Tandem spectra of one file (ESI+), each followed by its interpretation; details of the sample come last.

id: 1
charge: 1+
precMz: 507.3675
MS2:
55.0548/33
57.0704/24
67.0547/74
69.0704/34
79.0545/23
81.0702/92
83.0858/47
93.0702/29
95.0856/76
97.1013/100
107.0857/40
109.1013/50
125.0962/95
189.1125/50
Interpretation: Tentative formulas, best first: C30H51O6+, score 0.90. Under C30H51O6+: fragment formulas: 189.1125 C9H17O4+, 109.1013 C8H13+, 107.0857 C8H11+, 97.1013 C7H13+, 95.0856 C7H11+, 93.0702 C7H9+, 83.0858 C6H11+, 81.0702 C6H9+, 79.0545 C6H7+, 69.0704 C5H9+, 67.0547 C5H7+, 57.0704 C4H9+, 55.0548 C4H7+. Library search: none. Retention time: 7.6 min.

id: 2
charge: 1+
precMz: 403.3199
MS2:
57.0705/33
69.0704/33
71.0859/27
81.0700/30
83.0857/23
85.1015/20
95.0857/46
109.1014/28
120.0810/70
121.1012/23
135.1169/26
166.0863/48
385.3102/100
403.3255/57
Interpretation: Losses from the precursor: H2O to 385.3102. By mass alone: 135.1169 C10H15+, 120.0810 C8H10N+, 109.1014 C8H13+, 95.0857 C7H11+, 85.1015 C6H13+, 83.0857 C6H11+, 81.0700 C6H9+, 71.0859 C5H11+, 69.0704 C5H9+, 57.0705 C4H9+. No formula scored well. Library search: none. Retention time: 8.2 min.

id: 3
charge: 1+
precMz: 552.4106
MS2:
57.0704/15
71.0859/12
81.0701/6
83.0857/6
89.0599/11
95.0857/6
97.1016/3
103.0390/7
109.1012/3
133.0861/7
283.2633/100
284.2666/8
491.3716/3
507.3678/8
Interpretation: Tentative composition C28H58NO9+. Retention time: 8.2 min.
Assigned peaks: 283.2633: C18H35O2+ | 103.0390: C4H7O3+ | 95.0857: C7H11+ | 89.0599: C4H9O2+ | 83.0857: C6H11+ | 81.0701: C6H9+ | 71.0859: C5H11+ | 57.0704: C4H9+

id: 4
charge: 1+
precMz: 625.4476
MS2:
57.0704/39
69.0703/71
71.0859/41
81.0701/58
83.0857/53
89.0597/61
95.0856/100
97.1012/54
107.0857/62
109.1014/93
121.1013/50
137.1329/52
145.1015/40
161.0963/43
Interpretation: Tentative composition C39H61O6+. Retention time: 8.3 min.
Assigned peaks: 161.0963: C11H13O+ | 145.1015: C11H13+ | 137.1329: C10H17+ | 109.1014: C8H13+ | 107.0857: C8H11+ | 97.1012: C7H13+ | 95.0856: C7H11+ | 83.0857: C6H11+ | 81.0701: C6H9+ | 71.0859: C5H11+ | 69.0703: C5H9+ | 57.0704: C4H9+

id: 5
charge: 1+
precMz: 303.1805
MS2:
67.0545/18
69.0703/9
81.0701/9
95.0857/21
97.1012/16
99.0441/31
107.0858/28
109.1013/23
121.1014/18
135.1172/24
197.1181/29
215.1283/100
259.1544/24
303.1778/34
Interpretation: Likely formula C15H26O6 ([M+H]+, ion C15H27O6+). A better scan would help confirm this. Retention time: 8.4 min.
Assigned peaks: 303.1778: C15H27O6+ precursor | 259.1544: C13H23O5+ | 215.1283: C11H19O4+ | 197.1181: C11H17O3+ | 135.1172: C10H15+ | 109.1013: C8H13+ | 107.0858: C8H11+ | 99.0441: C5H7O2+ | 97.1012: C7H13+ | 95.0857: C7H11+ | 81.0701: C6H9+ | 69.0703: C5H9+ | 67.0545: C5H7+
Structure candidates for C15H26O6 [M+H]+, most likely first: O=C1CCCCCCCC(=O)OCCOCCOCCO1 (in silico): 14% | other: 86%

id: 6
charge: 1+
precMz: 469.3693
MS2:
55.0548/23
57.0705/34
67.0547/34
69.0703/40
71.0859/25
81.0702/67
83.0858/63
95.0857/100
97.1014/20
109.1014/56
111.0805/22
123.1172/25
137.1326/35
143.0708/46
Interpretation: Tentative composition C31H49O3+. A better scan would help confirm this. Retention time: 8.5 min.
Assigned peaks: 143.0708: C7H11O3+ | 137.1326: C10H17+ | 123.1172: C9H15+ | 111.0805: C7H11O+ | 109.1014: C8H13+ | 97.1014: C7H13+ | 95.0857: C7H11+ | 83.0858: C6H11+ | 81.0702: C6H9+ | 71.0859: C5H11+ | 69.0703: C5H9+ | 67.0547: C5H7+ | 57.0705: C4H9+ | 55.0548: C4H7+

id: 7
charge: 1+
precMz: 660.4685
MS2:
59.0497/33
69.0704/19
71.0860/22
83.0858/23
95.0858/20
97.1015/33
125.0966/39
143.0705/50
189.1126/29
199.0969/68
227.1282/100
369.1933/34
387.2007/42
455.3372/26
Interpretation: Tentative composition C35H66NO10+. Retention time: 8.7 min.
Assigned peaks: 455.3372: C26H47O6+ | 387.2007: C19H31O8+ | 227.1282: C12H19O4+ | 199.0969: C10H15O4+ | 189.1126: C9H17O4+ | 143.0705: C7H11O3+ | 97.1015: C7H13+ | 95.0858: C7H11+ | 83.0858: C6H11+ | 71.0860: C5H11+ | 69.0704: C5H9+ | 59.0497: C3H7O+

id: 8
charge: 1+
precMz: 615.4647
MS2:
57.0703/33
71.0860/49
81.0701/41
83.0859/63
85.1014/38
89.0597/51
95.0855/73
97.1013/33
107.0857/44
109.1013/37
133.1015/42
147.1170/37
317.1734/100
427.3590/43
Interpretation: By mass alone: 147.1170 C11H15+, 109.1013 C8H13+, 107.0857 C8H11+, 97.1013 C7H13+, 95.0855 C7H11+, 89.0597 C4H9O2+, 85.1014 C6H13+, 83.0859 C6H11+, 81.0701 C6H9+, 71.0860 C5H11+, 57.0703 C4H9+. No formula scored well. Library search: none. Retention time: 8.7 min.

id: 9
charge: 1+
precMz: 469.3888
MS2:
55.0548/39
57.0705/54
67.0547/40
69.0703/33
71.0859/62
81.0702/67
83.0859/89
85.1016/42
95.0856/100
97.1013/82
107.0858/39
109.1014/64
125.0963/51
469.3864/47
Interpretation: Tentative composition C28H53O5+. Retention time: 8.8 min.
Assigned peaks: 469.3864: C28H53O5+ precursor | 109.1014: C8H13+ | 107.0858: C8H11+ | 97.1013: C7H13+ | 95.0856: C7H11+ | 85.1016: C6H13+ | 83.0859: C6H11+ | 81.0702: C6H9+ | 71.0859: C5H11+ | 69.0703: C5H9+ | 67.0547: C5H7+ | 57.0705: C4H9+ | 55.0548: C4H7+

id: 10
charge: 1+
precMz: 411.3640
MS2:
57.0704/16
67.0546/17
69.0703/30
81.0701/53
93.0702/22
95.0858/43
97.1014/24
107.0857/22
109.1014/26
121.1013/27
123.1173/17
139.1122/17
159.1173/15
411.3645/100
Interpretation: Tentative composition C29H47O+. Retention time: 9.0 min.
Assigned peaks: 411.3645: C29H47O+ precursor | 159.1173: C12H15+ | 139.1122: C9H15O+ | 123.1173: C9H15+ | 109.1014: C8H13+ | 107.0857: C8H11+ | 97.1014: C7H13+ | 95.0858: C7H11+ | 93.0702: C7H9+ | 81.0701: C6H9+ | 69.0703: C5H9+ | 67.0546: C5H7+ | 57.0704: C4H9+

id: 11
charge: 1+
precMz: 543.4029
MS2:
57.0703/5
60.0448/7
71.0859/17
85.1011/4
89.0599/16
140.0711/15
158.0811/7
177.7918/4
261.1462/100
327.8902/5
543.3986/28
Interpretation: By mass alone: 140.0711 C7H10NO2+, 89.0599 C4H9O2+, 71.0859 C5H11+, 60.0448 C2H6NO+, 57.0703 C4H9+. No formula scored well. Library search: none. Retention time: 9.2 min.

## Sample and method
Instrument: Q Exactive
Run details: run type: blank; method: C18 RP-UHPLC Q Exactive positive
Project: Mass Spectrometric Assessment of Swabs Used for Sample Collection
Tags: Swab, metabolomics, GNPS, feces
MassIVE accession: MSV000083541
